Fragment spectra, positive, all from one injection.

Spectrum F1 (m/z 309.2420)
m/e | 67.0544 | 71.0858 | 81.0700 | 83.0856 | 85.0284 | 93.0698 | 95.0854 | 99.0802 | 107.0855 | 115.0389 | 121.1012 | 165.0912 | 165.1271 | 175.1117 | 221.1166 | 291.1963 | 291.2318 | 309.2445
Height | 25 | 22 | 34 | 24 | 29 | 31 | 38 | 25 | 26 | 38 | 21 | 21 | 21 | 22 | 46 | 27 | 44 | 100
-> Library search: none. Formula: undetermined. Precursor loses H2O to 291.2318. Low-mass fragments fit 165.1271 C11H17O+, 165.0912 C10H13O2+, 121.1012 C9H13+, 115.0389 C5H7O3+, 107.0855 C8H11+, 99.0802 C6H11O+, 95.0854 C7H11+, 93.0698 C7H9+, 85.0284 C4H5O2+, 83.0856 C6H11+, 81.0700 C6H9+, 71.0858 C5H11+, 67.0544 C5H7+. Eluted at 6.3 min.

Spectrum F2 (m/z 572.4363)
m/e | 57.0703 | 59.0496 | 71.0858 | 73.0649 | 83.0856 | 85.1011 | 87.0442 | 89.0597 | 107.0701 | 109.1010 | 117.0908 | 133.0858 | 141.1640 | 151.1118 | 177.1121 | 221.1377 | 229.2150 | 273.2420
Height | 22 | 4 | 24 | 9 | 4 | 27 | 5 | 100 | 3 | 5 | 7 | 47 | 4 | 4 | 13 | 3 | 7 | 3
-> Tentatively CCCCCCCCCCOCCOCCOCCOCCOCCOCCOCCOCCOCCO or a related isomer (C28H58O10, [M+NH4]+). Likely class: Organooxygen compounds. (p = 0.53). Eluted at 6.3 min.
Peak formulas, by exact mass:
229.2150 = C14H29O2+
177.1121 = C8H17O4+
141.1640 = C10H21+
133.0858 = C6H13O3+
117.0908 = C6H13O2+
109.1010 = C8H13+
89.0597 = C4H9O2+
87.0442 = C4H7O2+
85.1011 = C6H13+
73.0649 = C4H9O+
71.0858 = C5H11+
59.0496 = C3H7O+
57.0703 = C4H9+
Ranked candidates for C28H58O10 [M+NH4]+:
0.53 CCCCCCCCCCOCCOCCOCCOCCOCCOCCOCCOCCOCCO
0.04 CC(C)CCCCCCCOCCOCCOCCOCCOCCOCCOCCOCCOCCO
0.43 not listed

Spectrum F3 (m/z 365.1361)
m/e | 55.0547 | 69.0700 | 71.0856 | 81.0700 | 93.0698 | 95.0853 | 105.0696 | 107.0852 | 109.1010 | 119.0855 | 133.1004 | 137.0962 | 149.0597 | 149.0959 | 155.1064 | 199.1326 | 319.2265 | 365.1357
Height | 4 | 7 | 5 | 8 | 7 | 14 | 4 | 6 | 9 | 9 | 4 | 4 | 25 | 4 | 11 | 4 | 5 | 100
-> Likely formula C20H22O5 ([M+Na]+, ion C20H22NaO5+). A better scan would help confirm this. (p = 0.76). Eluted at 6.2 min.
Peak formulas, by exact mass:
365.1357 = precursor
155.1064 = C9H15O2+
149.0959 = C10H13O+
149.0597 = C9H9O2+
137.0962 = C9H13O+
133.1004 = C10H13+
119.0855 = C9H11+
109.1010 = C8H13+
107.0852 = C8H11+
105.0696 = C8H9+
95.0853 = C7H11+
93.0698 = C7H9+
81.0700 = C6H9+
71.0856 = C5H11+
69.0700 = C5H9+
55.0547 = C4H7+

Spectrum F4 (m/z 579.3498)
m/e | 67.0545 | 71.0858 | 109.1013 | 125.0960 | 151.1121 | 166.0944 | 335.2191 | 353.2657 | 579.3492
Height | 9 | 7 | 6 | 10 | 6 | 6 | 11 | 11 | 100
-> Tentative composition C30H52NaO9+. This ion alone may not settle the call. (p = 0.66). Eluted at 6.3 min.
Peak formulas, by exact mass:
579.3492 = precursor
353.2657 = C19H38NaO4+
335.2191 = C18H32NaO4+
151.1121 = C10H15O+
125.0960 = C8H13O+
109.1013 = C8H13+
71.0858 = C5H11+
67.0545 = C5H7+

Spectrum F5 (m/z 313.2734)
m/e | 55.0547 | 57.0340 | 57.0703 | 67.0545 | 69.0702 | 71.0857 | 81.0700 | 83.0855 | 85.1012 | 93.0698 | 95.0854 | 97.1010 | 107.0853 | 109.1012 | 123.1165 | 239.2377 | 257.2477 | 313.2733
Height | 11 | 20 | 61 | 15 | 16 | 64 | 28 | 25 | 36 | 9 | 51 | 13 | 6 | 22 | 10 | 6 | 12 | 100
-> Likely the lipid MG 16:0 (C19H38O4, [M+H-H2O]+). (p = 0.83). Eluted at 6.2 min.
Peak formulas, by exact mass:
313.2733 = precursor
257.2477 = C16H33O2+ (C3H4O lost)
239.2377 = C16H31O+ (C3H6O2 lost)
123.1165 = C9H15+
109.1012 = C8H13+
107.0853 = C8H11+
97.1010 = C7H13+
95.0854 = C7H11+
93.0698 = C7H9+
85.1012 = C6H13+
83.0855 = C6H11+
81.0700 = C6H9+
71.0857 = C5H11+
69.0702 = C5H9+
67.0545 = C5H7+
57.0703 = C4H9+
57.0340 = C3H5O+
55.0547 = C4H7+

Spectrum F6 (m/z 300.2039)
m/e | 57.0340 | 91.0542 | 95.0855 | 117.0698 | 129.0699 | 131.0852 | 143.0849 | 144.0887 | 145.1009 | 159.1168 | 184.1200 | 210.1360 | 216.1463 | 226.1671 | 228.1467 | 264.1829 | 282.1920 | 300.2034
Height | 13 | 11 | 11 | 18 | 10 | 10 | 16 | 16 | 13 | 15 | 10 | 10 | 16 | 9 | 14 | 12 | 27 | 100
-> The ion is C20H27O2+. What was isolated is the M+1 isotope of that ion. (p = 0.97). Eluted at 6.3 min.

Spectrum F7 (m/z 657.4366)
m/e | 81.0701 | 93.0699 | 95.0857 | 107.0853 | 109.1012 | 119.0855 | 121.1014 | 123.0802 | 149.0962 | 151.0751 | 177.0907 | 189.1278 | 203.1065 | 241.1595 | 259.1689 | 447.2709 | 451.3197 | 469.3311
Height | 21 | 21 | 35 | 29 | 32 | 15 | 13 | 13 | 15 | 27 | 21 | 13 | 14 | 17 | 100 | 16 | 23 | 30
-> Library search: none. Candidate ion formulas, none certain: C31H67N2O8P2+ (score 0.53, explains 100%); C39H61O8+ (score 0.47, explains 88%). The first would be C31H66N2O8P2 as [M+H]+. Assuming C31H67N2O8P2+: peaks explained: 469.3311 C22H51N2O4P2+, 451.3197 C22H49N2O3P2+, 189.1278 C13H17O+, 177.0907 C11H13O2+, 151.0751 C9H11O2+, 149.0962 C10H13O+, 123.0802 C8H11O+, 121.1014 C9H13+, 119.0855 C9H11+, 109.1012 C8H13+, 107.0853 C8H11+, 95.0857 C7H11+, 93.0699 C7H9+, 81.0701 C6H9+. Eluted at 6.2 min.

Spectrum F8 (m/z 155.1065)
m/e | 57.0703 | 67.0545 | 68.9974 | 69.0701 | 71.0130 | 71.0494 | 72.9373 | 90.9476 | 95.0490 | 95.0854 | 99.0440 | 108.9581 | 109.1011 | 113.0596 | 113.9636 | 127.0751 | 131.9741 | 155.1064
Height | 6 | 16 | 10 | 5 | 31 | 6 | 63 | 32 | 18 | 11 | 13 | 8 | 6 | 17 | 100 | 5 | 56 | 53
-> Likely formula C9H14O2 ([M+H]+, ion C9H15O2+). Much of the strong signal is not assigned to this ion. Eluted at 6.2 min.

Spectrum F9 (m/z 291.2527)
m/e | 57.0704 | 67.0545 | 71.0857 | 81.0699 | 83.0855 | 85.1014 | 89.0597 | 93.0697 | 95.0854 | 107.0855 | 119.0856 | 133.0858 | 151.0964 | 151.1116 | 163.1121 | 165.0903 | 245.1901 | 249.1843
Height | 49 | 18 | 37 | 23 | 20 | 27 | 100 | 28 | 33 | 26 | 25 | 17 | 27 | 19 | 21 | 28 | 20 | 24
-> Tentative composition C16H35O4+. (p = 0.78). Eluted at 6.3 min.
Peak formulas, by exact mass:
151.1116 = C10H15O+
151.0964 = C6H15O4+
119.0856 = C9H11+
107.0855 = C8H11+
95.0854 = C7H11+
93.0697 = C7H9+
85.1014 = C6H13+
83.0855 = C6H11+
81.0699 = C6H9+
71.0857 = C5H11+
67.0545 = C5H7+
57.0704 = C4H9+
Ranked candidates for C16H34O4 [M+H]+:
0.05 2-[2-(2-decoxyethoxy)ethoxy]ethanol, CCCCCCCCCCOCCOCCOCCO
0.04 1-[2-(2-hydroxyethoxy)ethoxy]dodecan-1-ol, CCCCCCCCCCCC(O)OCCOCCO
0.04 2-[2-[2-(7-methylnonoxy)ethoxy]ethoxy]ethanol, CCC(C)CCCCCCOCCOCCOCCO
0.87 not listed

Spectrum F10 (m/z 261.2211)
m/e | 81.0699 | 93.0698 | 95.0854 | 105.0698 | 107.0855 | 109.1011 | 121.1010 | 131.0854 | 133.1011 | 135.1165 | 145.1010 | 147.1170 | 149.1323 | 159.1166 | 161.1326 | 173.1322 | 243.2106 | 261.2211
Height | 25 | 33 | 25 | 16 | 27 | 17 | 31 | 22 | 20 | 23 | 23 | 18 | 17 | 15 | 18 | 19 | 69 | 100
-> Tentatively the lipid FA 18:3 (C18H30O2, [M+H-H2O]+). (p = 0.54). Eluted at 6.4 min.
Peak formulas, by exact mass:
261.2211 = precursor
243.2106 = C18H27+ (H2O lost)
173.1322 = C13H17+ (C5H12O lost)
161.1326 = C12H17+
159.1166 = C12H15+
149.1323 = C11H17+
147.1170 = C11H15+
145.1010 = C11H13+
135.1165 = C10H15+
133.1011 = C10H13+
131.0854 = C10H11+
121.1010 = C9H13+
109.1011 = C8H13+
107.0855 = C8H11+
105.0698 = C8H9+
95.0854 = C7H11+
93.0698 = C7H9+
81.0699 = C6H9+

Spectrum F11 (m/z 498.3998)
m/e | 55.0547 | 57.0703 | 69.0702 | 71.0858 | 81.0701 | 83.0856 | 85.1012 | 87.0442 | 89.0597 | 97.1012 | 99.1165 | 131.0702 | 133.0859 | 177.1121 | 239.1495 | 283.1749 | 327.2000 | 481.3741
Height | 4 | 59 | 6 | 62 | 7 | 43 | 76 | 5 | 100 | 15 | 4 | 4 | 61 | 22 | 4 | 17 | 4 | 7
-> Tentatively CCCCCCCCCCCOCCOCCOCCOCCOCCOCCOCCO or a related isomer (C25H52O8, [M+NH4]+). Likely class: Organooxygen compounds. (p = 0.52). Eluted at 6.3 min.
Peak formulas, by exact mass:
481.3741 = C25H53O8+ (NH3 lost)
283.1749 = C12H27O7+
177.1121 = C8H17O4+
133.0859 = C6H13O3+
97.1012 = C7H13+
89.0597 = C4H9O2+
87.0442 = C4H7O2+
85.1012 = C6H13+
83.0856 = C6H11+
81.0701 = C6H9+
71.0858 = C5H11+
69.0702 = C5H9+
57.0703 = C4H9+
Ranked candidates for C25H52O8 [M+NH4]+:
0.30 CCCCCCCCCCOCC(C)OCCOCCOCCOCCOCCOCCO
0.12 CCCCCCCCCCCOCCOCCOCCOCCOCCOCCOCCO
0.58 not listed

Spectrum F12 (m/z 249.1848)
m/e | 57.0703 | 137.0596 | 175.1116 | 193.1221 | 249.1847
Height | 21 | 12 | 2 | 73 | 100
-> [M+H]+ of C16H24O2, probably 3',5'-Bis(tert-butyl)-4'-hydroxyacetophenone, CC(=O)c1cc(C(C)(C)C)c(O)c(C(C)(C)C)c1. (p = 0.76). Eluted at 6.3 min.
Peak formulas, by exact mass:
249.1847 = precursor
193.1221 = C12H17O2+ (*c1cc(C(C)=O)cc(C(C)(C)C)c1O)
137.0596 = C8H9O2+
57.0703 = C4H9+ (*C(C)(C)C)
Ranked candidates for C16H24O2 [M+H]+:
0.76 3',5'-Bis(tert-butyl)-4'-hydroxyacetophenone, CC(=O)c1cc(C(C)(C)C)c(O)c(C(C)(C)C)c1
0.03 1-(3,5-ditert-butyl-2-hydroxyphenyl)ethanone, CC(=O)c1cc(C(C)(C)C)cc(C(C)(C)C)c1O
0.03 7-tert-butyl-2,2,8-trimethyl-3,4-dihydrochromen-6-ol, Cc1c2c(cc(O)c1C(C)(C)C)CCC(C)(C)O2
0.18 not listed

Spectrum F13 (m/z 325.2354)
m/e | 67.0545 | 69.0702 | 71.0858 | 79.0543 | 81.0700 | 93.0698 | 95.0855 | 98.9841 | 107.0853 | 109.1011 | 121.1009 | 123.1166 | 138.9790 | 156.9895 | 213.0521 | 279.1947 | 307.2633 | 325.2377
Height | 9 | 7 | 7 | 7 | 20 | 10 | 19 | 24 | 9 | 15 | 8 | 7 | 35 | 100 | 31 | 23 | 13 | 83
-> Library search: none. Formula: undetermined. Precursor loses C2H6O to 279.1947. Low-mass fragments fit 123.1166 C9H15+, 121.1009 C9H13+, 109.1011 C8H13+, 107.0853 C8H11+, 95.0855 C7H11+, 93.0698 C7H9+, 81.0700 C6H9+, 79.0543 C6H7+, 71.0858 C5H11+, 69.0702 C5H9+, 67.0545 C5H7+. Eluted at 6.3 min.

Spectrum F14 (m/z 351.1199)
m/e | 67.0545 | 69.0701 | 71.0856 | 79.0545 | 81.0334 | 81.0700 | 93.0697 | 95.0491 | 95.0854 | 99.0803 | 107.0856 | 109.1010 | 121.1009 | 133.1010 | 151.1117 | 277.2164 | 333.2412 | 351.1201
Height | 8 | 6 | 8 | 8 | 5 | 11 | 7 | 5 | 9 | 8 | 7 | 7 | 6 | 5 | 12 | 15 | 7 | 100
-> Likely formula C19H20O5 ([M+Na]+, ion C19H20NaO5+). This ion alone may not settle the call. (p = 0.90). Eluted at 6.2 min.
Peak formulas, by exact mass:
351.1201 = precursor
151.1117 = C10H15O+
133.1010 = C10H13+
121.1009 = C9H13+
109.1010 = C8H13+
107.0856 = C8H11+
99.0803 = C6H11O+
95.0854 = C7H11+
95.0491 = C6H7O+
93.0697 = C7H9+
81.0700 = C6H9+
81.0334 = C5H5O+
79.0545 = C6H7+
71.0856 = C5H11+
69.0701 = C5H9+
67.0545 = C5H7+

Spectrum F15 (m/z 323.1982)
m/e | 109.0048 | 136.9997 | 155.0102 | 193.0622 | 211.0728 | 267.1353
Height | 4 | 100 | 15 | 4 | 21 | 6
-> [M+H]+ of C15H31O5P, probably butyl 3-dibutoxyphosphorylpropanoate, CCCCOC(=O)CCP(=O)(OCCCC)OCCCC. Likely class: Organic phosphonic acids and derivatives. (p = 0.73). Eluted at 6.2 min.
Peak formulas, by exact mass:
267.1353 = C11H24O5P+ (C4H8 lost)
211.0728 = C7H16O5P+
155.0102 = C3H8O5P+
136.9997 = C3H6O4P+
Ranked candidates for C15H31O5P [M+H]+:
0.73 butyl 3-dibutoxyphosphorylpropanoate, CCCCOC(=O)CCP(=O)(OCCCC)OCCCC
0.27 not listed

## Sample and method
Source given for the study: environmental samples
Instrument: Q Exactive
Sample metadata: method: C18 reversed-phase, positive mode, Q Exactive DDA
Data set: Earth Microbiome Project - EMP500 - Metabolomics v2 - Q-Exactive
